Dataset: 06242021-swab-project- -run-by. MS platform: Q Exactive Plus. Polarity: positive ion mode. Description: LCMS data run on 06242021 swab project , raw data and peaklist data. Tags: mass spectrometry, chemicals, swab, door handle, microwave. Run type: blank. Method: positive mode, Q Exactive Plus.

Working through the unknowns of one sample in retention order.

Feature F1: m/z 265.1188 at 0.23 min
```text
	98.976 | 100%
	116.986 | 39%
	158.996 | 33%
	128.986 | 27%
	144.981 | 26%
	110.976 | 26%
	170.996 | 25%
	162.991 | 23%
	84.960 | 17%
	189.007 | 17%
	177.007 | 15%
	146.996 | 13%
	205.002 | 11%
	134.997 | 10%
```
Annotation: Likely calcium adduct ion: CaC7H21N4O4+.

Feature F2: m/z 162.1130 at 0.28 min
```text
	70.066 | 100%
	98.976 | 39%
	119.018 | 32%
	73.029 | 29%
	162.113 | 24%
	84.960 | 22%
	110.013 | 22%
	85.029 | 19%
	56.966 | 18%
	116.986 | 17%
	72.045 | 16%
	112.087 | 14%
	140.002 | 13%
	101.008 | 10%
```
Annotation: Composition C7H16NO3+; not identified further.

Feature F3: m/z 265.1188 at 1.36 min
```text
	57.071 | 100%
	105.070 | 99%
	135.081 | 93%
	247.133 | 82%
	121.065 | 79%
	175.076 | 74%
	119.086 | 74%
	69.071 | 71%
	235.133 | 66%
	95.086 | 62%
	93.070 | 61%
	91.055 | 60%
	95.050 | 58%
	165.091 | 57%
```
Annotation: Composition C13H17N2O4+; not identified further. A better scan would help confirm this.

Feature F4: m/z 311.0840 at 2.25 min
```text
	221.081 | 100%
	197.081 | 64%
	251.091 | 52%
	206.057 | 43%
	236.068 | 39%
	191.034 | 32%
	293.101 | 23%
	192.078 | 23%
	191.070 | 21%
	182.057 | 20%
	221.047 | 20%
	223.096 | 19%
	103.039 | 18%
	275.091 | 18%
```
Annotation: Likely calcium adduct ion: CaC16H17NO3+. A better scan would help confirm this.

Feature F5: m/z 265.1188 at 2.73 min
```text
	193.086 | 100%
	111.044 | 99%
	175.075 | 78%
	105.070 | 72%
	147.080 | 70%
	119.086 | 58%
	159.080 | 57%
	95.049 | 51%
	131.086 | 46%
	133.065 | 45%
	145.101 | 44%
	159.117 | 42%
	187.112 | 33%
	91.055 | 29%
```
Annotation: Composition C13H17N2O4+; not identified further. A better scan would help confirm this.

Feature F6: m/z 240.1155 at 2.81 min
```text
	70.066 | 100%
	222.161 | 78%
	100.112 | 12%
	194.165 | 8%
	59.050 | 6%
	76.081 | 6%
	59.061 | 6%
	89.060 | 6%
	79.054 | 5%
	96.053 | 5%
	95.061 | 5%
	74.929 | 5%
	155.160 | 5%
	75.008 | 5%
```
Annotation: Fragments with one fitting formula: 100.112 C6H14N+.

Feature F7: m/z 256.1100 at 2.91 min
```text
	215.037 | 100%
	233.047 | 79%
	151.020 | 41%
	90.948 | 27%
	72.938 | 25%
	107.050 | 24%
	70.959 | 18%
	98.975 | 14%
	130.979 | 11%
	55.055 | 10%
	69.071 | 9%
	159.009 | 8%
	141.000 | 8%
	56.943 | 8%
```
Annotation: Likely iron adduct ion: FeC10H25O2Na+.

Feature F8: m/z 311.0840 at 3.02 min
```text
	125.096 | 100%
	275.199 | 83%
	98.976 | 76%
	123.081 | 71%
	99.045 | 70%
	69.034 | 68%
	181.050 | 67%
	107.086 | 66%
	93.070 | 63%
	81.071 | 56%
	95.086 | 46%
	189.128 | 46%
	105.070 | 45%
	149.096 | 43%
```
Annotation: Fragments with one fitting formula: 107.086 C8H11+, 105.070 C8H9+, 99.045 C5H7O2+, 95.086 C7H11+.

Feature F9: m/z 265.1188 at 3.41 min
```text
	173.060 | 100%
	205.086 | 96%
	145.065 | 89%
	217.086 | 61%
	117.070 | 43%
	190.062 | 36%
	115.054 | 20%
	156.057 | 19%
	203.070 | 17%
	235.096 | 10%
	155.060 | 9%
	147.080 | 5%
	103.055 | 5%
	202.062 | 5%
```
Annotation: Ion C13H17N2O4+, likely [M+H]+ of C13H16N2O4; structure open.

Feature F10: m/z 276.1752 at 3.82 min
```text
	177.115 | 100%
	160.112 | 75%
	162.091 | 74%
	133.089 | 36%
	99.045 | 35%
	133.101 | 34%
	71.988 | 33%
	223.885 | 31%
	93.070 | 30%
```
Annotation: Composition C20H22N+; not identified further. A better scan would help confirm this.

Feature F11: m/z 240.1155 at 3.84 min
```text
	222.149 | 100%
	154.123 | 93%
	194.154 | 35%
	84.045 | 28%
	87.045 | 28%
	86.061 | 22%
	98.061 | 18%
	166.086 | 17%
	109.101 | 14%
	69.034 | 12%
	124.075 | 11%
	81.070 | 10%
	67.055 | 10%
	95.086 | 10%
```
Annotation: Fragments with one fitting formula: 154.123 C9H16NO+, 124.075 C7H10NO+, 109.101 C8H13+, 84.045 C4H6NO+, 81.070 C6H9+. Commonly read as 84.045 (glutamate or glutamine fragment), though other structures fit.

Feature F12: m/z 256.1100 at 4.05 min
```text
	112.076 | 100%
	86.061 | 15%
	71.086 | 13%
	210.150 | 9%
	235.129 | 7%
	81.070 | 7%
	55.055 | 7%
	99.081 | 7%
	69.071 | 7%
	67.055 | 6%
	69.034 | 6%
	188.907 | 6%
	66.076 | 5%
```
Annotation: Ranked ion formulas (unconfirmed): C13H19ClNO2+, score 0.18. Fragments with one fitting formula: 112.076 C6H10NO+, 99.081 C6H11O+, 86.061 C4H8NO+.

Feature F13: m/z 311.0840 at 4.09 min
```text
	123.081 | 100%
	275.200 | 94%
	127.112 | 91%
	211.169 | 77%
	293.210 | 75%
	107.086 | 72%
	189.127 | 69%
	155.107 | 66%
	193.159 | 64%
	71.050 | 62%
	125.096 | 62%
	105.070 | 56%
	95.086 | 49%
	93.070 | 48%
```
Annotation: Fragments with one fitting formula: 107.086 C8H11+, 105.070 C8H9+, 95.086 C7H11+, 93.070 C7H9+.

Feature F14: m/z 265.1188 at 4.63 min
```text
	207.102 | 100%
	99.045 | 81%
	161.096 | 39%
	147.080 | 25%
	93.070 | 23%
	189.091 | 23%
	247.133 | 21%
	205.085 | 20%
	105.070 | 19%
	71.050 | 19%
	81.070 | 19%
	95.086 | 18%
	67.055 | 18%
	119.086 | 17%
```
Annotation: Ion C13H17N2O4+, likely [M+H]+ of C13H16N2O4; structure open. A better scan would help confirm this.

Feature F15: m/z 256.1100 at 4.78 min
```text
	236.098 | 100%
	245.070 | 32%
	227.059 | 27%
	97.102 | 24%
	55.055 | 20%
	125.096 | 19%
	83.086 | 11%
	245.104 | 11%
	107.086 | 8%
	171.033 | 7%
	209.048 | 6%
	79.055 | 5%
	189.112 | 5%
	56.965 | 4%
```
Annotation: Fragments with one fitting formula: 125.096 C8H13O+, 107.086 C8H11+, 97.102 C7H13+, 83.086 C6H11+, 79.055 C6H7+.
